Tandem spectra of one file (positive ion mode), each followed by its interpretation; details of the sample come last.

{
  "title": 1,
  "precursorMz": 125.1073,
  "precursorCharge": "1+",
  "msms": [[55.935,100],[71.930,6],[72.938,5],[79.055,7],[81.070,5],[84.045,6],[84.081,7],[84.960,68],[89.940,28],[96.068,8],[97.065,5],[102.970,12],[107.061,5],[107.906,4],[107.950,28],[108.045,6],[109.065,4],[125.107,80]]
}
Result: Small ions: 84.081 C5H10N+, 81.070 C6H9+, 79.055 C6H7+. No formula scored well. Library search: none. RT = 1.5 min

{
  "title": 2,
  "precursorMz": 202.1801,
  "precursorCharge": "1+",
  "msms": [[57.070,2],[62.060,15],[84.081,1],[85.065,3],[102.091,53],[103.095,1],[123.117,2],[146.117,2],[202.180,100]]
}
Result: Tentatively 4-Hydroxy-1-(2-hydroxyethyl)-2,2,6,6-tetramethylpiperidine, CC1(C)CC(O)CC(C)(C)N1CCO or a related isomer (C11H23NO2, [M+H]+). Class: Piperidines. (p = 0.53). RT = 1.6 min.
Peaks: 62.060 C2H8NO+ loss of C9H16O; 85.065 C5H9O+ loss of C6H15NO; 102.091 C5H12NO+ loss of C6H12O; 123.117 C9H15+ loss of C2H9NO2; 146.117 C7H16NO2+ loss of C4H8; 202.180 C11H24NO2+ precursor
Candidates for C11H23NO2 [M+H]+, with the chance of each: 4-Hydroxy-1-(2-hydroxyethyl)-2,2,6,6-tetramethylpiperidine, CC1(C)CC(O)CC(C)(C)N1CCO 39%; 1-(2-hydroxyethyl)-2,2,5,6-tetramethylpiperidin-4-ol, CC1C(O)CC(C)(C)N(CCO)C1C 4%; 1-(2-hydroxyethyl)-2,2,5,5-tetramethylpiperidin-4-ol, CC1(C)CN(CCO)C(C)(C)CC1O 4%; other 53%

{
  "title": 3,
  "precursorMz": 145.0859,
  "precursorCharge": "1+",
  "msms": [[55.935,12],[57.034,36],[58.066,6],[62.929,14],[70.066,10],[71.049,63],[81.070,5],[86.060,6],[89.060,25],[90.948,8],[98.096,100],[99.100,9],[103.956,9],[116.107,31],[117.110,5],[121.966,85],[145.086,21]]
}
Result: C7H13O3+; most likely C7H12O3 as [M+H]+. No structure assigned. Some main peaks are unassigned, so the spectrum may be mixed. RT = 1.8 min

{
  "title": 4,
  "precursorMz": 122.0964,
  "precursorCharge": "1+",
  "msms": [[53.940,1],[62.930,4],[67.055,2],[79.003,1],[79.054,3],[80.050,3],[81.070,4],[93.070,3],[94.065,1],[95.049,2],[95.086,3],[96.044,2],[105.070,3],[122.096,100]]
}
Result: The ion is C8H12N+. (p = 0.99). RT = 1.9 min.
Peaks: 67.055 C5H7+ loss of C3H5N; 79.054 C6H7+ loss of C2H5N; 80.050 C5H6N+ loss of C3H6; 81.070 C6H9+ loss of C2H3N; 93.070 C7H9+ loss of CH3N; 94.065 C6H8N+ loss of C2H4; 95.086 C7H11+ loss of HCN; 105.070 C8H9+ loss of NH3; 122.096 C8H12N+ precursor

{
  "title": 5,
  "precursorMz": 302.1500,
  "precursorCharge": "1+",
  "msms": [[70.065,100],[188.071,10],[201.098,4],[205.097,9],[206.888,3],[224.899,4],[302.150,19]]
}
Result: Tentatively prolyltryptophan, O=C(O)C(Cc1c[nH]c2ccccc12)NC(=O)C1CCCN1 or a related isomer (C16H19N3O3, [M+H]+). Class: Carboxylic acids and derivatives. (p = 0.52). RT = 2.0 min.
Peaks: 70.065 C4H8N+; 188.071 C11H10NO2+ loss of C5H10N2O; 205.097 C11H13N2O2+ loss of C5H7NO; 302.150 C16H20N3O3+ precursor
Candidates for C16H19N3O3 [M+H]+, with the chance of each: prolyltryptophan, O=C(O)C(Cc1c[nH]c2ccccc12)NC(=O)C1CCCN1 44%; other 56%

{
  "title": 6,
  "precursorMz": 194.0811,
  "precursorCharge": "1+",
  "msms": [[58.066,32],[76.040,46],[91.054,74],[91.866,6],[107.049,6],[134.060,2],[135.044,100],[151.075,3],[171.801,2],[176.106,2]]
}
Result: Likely Phenylacetylglycine, O=C(O)CNC(=O)Cc1ccccc1 (C10H11NO3, [M+H]+). Class: Carboxylic acids and derivatives. (p = 0.90). RT = 2.1 min.
Peaks: 58.066 C3H8N+ loss of C7H4O3; 76.040 C2H6NO2+ loss of C8H6O; 91.054 C7H7+ benzyl/tropylium; 107.049 C7H7O+ loss of C3H5NO2; 135.044 C8H7O2+ loss of C2H5NO
Candidates for C10H11NO3 [M+H]+, with the chance of each: Phenylacetylglycine, O=C(O)CNC(=O)Cc1ccccc1 90%; other 10%

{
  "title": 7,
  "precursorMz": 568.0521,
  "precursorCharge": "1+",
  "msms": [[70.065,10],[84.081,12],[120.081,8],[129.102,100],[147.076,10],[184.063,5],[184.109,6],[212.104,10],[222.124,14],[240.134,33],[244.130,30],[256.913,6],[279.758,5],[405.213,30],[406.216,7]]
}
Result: Small ions: 147.076 C5H11N2O3+, 129.102 C6H13N2O+, 120.081 C8H10N+, 84.081 C5H10N+, 70.065 C4H8N+. No formula scored well. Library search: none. RT = 2.1 min

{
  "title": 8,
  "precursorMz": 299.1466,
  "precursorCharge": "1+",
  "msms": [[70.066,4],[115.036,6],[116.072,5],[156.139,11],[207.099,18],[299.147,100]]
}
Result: Small ions: 156.139 C9H18NO+, 70.066 C4H8N+. Often a marker: 70.066 (proline immonium); isomers are possible. No formula scored well. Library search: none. RT = 2.1 min

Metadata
Organism or sample type: Pseudomonas psychrophila
Acquired on: Q Exactive
Preparation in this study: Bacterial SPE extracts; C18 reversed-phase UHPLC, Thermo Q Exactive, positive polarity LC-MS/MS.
Method: C18 RP, positive, Q Exactive
Treatment: 3 mM iron added
Dose: 3 mM
Data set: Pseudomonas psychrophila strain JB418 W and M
